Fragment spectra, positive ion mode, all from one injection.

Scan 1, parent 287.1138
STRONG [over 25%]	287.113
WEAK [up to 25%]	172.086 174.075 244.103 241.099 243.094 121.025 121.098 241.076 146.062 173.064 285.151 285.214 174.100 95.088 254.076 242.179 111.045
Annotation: Ion formula probably C14H15N4O3+. This scan alone may not settle the call. RT = 148 s

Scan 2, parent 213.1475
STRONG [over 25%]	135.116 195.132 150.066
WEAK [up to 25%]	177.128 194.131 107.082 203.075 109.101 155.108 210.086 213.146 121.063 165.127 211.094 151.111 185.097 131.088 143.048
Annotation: By mass alone: 165.127 C11H17O+, 135.116 C10H15+, 109.101 C8H13+. RT = 149 s

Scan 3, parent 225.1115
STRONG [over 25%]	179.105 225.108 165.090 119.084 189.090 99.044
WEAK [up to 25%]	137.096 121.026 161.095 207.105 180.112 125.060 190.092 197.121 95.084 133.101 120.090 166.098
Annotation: Precursor loses 2 H2O to 189.090, CH2O2 to 179.105, C2H4O2 to 165.090, CH2O2 + H2O to 161.095. By mass alone: 161.095 C11H13O+, 133.101 C10H13+, 99.044 C5H7O2+. RT = 150 s

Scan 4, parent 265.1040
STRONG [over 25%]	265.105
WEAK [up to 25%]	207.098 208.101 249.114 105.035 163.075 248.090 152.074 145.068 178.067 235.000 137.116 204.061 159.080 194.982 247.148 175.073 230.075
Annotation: Ion formula probably C12H18NaO5+. This scan alone may not settle the call. RT = 150 s

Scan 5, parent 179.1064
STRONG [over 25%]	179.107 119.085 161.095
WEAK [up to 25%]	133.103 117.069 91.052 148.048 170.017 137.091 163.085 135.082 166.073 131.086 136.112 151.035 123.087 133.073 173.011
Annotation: Ion C11H15O2+, likely [M+H]+ of C11H14O2; structure open. This scan alone may not settle the call. RT = 151 s.
Structure candidates for C11H14O2 [M+H]+, most likely first: 0.12 2-Phenylpropyl Acetate, CC(=O)OCC(C)c1ccccc1; 0.03 [(1R,2S,3S,6R,7R)-2-tricyclo[4.2.1.03,7]non-4-enyl] acetate, CC(=O)OC1C2CC3C=CC1C3C2; 0.85 not listed
Peak formulas, by exact mass: 179.107 precursor; 161.095 C11H13O+ loss of H2O; 119.085 C9H11+ loss of C2H4O2; 117.069 C9H9+ loss of C2H6O2

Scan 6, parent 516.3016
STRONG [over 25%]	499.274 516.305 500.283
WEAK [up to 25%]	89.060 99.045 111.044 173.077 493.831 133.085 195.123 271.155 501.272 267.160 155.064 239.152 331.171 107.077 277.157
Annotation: Ion C22H46NO12+, likely [M+NH4]+ of C22H42O12; structure open. This scan alone may not settle the call. RT = 151 s.
Structure candidates for C22H42O12 [M+NH4]+, most likely first: 0.33 OCCOCCOCCOCCOC1COC2C(OCCOCCOCCOCCO)COC12; 0.05 O=C(CCCCC(=O)OCCOCCOCCOCCO)OCCOCCOCCOCCO; 0.62 not listed
Peak formulas, by exact mass: 516.305 precursor; 499.274 C22H43O12+ loss of NH3; 277.157 C20H21O+; 195.123 C8H19O5+; 133.085 C6H13O3+; 111.044 C6H7O2+; 99.045 C5H7O2+; 89.060 C4H9O2+

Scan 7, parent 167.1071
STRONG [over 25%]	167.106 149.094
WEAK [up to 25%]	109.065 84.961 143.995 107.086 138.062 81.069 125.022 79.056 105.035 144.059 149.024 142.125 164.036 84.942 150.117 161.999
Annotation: Ion formula probably C10H15O2+. This scan alone may not settle the call. RT = 152 s

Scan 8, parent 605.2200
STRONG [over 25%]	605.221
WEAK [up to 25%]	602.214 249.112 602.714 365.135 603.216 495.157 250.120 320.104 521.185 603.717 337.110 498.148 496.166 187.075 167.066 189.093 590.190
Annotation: Composition C28H38NaO13+; not identified further. RT = 154 s

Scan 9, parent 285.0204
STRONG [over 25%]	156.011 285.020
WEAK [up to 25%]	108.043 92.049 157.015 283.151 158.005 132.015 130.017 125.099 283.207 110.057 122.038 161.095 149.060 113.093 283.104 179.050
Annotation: [M+H]+ of C10H9ClN4O2S, probably Sulfachloropyridazine, Nc1ccc(S(=O)(=O)Nc2ccc(Cl)nn2)cc1. Class: Benzene and substituted derivatives. RT = 155 s.
Structure candidates for C10H9ClN4O2S [M+H]+, most likely first: 0.88 Sulfachloropyridazine, Nc1ccc(S(=O)(=O)Nc2ccc(Cl)nn2)cc1; 0.04 Sulfaclozine, Nc1ccc(S(=O)(=O)Nc2cncc(Cl)n2)cc1; 0.08 not listed
Peak formulas, by exact mass: 285.020 precursor; 156.011 C6H6NO2S+; 92.049 C6H6N+

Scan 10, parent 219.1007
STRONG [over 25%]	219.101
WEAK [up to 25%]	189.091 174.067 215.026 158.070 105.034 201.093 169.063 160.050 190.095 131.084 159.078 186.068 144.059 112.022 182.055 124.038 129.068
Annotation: Composition C13H15O3+; not identified further. This scan alone may not settle the call. RT = 155 s

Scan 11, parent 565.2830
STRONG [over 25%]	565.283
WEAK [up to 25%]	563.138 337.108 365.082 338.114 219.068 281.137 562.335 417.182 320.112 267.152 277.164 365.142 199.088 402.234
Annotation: Composition C24H46NaO13+; not identified further. Another ion of the same compound would help confirm this. RT = 156 s

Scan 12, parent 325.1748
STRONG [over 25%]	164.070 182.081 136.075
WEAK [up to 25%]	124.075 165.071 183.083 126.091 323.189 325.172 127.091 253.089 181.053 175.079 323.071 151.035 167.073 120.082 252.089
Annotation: Ion formula probably C16H25N2O5+. This scan alone may not settle the call. RT = 156 s.
Peak formulas, by exact mass: 325.172 precursor; 182.081 C9H12NO3+; 164.070 C9H10NO2+; 136.075 C8H10NO+; 126.091 C7H12NO+; 124.075 C7H10NO+

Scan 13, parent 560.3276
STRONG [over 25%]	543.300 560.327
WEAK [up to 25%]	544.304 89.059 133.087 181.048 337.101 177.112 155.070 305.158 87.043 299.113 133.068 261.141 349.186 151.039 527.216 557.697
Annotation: Ion C24H50NO13+, likely [M+NH4]+ of C24H46O13; structure open. This scan alone may not settle the call. RT = 156 s.
Peak formulas, by exact mass: 560.327 precursor; 543.300 C24H47O13+ loss of NH3; 181.048 C9H9O4+; 177.112 C8H17O4+; 155.070 C8H11O3+; 151.039 C8H7O3+; 133.087 C6H13O3+; 89.059 C4H9O2+

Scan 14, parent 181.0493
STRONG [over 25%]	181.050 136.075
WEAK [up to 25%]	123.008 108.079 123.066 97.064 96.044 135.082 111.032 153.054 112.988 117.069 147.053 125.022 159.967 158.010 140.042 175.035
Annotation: Ion formula probably C9H9O4+. This scan alone may not settle the call. RT = 156 s

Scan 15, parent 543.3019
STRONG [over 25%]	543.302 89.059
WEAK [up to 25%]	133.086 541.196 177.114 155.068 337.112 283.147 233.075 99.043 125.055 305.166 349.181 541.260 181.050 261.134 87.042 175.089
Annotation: Ion formula probably C24H47O13+. This scan alone may not settle the call. RT = 157 s

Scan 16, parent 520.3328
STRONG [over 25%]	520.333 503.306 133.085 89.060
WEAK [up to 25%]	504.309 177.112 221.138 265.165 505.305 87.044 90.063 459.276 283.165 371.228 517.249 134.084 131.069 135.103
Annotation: [M+NH4]+ of C22H46O12, probably undecaethylene glycol, OCCOCCOCCOCCOCCOCCOCCOCCOCCOCCOCCO. Class: Organooxygen compounds. RT = 159 s.
Structure candidates for C22H46O12 [M+NH4]+, most likely first: 0.85 undecaethylene glycol, OCCOCCOCCOCCOCCOCCOCCOCCOCCOCCOCCO; 0.15 not listed
Peak formulas, by exact mass: 520.333 precursor; 503.306 C22H47O12+ loss of NH3; 265.165 C12H25O6+; 221.138 C10H21O5+; 177.112 C8H17O4+; 133.085 C6H13O3+; 89.060 C4H9O2+

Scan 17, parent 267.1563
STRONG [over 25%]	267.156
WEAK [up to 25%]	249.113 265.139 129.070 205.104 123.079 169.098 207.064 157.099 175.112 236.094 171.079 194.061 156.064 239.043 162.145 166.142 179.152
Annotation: Ion formula probably C13H24NaO4+. This scan alone may not settle the call. RT = 160 s

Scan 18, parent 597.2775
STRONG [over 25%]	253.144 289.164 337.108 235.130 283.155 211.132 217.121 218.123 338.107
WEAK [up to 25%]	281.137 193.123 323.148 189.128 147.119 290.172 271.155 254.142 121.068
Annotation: Ion C26H45O15+, likely [M+H]+ of C26H44O15; structure open. RT = 160 s

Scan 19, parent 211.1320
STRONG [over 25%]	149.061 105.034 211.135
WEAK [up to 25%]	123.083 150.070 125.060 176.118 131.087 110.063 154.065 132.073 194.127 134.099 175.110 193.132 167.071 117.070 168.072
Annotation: Unassigned. RT = 161 s

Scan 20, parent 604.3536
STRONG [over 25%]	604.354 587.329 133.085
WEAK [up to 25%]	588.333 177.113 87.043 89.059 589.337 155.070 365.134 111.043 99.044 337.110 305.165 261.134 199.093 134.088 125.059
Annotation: Ion C26H54NO14+, likely [M+NH4]+ of C26H50O14; structure open. RT = 161 s

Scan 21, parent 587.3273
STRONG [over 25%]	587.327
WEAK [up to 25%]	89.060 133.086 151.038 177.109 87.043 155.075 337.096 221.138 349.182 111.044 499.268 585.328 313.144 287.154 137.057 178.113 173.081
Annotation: Ion formula probably C26H51O14+. This scan alone may not settle the call. RT = 162 s

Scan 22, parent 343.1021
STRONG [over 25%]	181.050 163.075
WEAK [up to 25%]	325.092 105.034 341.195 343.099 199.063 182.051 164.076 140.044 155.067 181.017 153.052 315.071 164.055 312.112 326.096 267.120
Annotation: Ion formula probably C15H19O9+. This scan alone may not settle the call. RT = 164 s.
Peak formulas, by exact mass: 343.099 precursor; 325.092 C15H17O8+ loss of H2O; 181.050 C9H9O4+; 163.075 C10H11O2+

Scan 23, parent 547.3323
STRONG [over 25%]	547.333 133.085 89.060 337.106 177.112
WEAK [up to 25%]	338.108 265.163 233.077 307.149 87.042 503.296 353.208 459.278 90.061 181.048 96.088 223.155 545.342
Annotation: [M+H]+ of C24H50O13, probably dodecaethylene glycol, OCCOCCOCCOCCOCCOCCOCCOCCOCCOCCOCCOCCO. Class: Organooxygen compounds. RT = 165 s.
Structure candidates for C24H50O13 [M+H]+, most likely first: 0.73 dodecaethylene glycol, OCCOCCOCCOCCOCCOCCOCCOCCOCCOCCOCCOCCO; 0.27 not listed
Peak formulas, by exact mass: 547.333 precursor; 459.278 C20H43O11+ loss of C4H8O2; 265.163 C12H25O6+; 181.048 C9H9O4+; 177.112 C8H17O4+; 133.085 C6H13O3+; 89.060 C4H9O2+

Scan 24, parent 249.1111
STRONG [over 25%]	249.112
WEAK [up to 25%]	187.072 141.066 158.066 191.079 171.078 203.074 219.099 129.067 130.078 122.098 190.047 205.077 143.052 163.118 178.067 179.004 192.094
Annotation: Composition C14H17O4+; not identified further. This scan alone may not settle the call. RT = 165 s

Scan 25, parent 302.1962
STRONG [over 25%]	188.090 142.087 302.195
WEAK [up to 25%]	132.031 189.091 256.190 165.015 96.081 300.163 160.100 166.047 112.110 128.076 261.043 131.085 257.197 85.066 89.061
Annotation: Ion C15H28NO5+, likely [M+H]+ of C15H27NO5; structure open. RT = 166 s

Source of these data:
Species: Homo sapiens
Instrument: maXis
Run details: material: feces
Study: Danone fermentation study
Keywords: fecal, fermentation, fermented foods
Repository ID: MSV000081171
